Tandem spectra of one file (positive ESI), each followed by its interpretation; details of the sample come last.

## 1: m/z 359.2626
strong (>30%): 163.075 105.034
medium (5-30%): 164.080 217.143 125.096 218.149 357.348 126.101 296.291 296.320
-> Ion formula probably C19H36NO5+. The selected precursor is its M+1 isotope peak. Eluted at 344 s.

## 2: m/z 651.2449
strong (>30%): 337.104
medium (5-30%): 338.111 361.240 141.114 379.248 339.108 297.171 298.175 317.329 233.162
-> Ion formula probably C32H46Cl2NaO8+. This ion alone may not settle the call. Eluted at 555 s.
Fragment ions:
361.240 C21H39Cl2+

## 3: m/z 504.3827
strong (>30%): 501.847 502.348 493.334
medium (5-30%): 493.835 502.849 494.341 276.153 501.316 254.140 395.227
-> Ion formula probably C25H55NNaO7+. This ion alone may not settle the call. Much of the strong signal is not assigned to this ion. Eluted at 428 s.

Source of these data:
Source: Homo sapiens
Instrument: maXis
Material: skin swab
Project: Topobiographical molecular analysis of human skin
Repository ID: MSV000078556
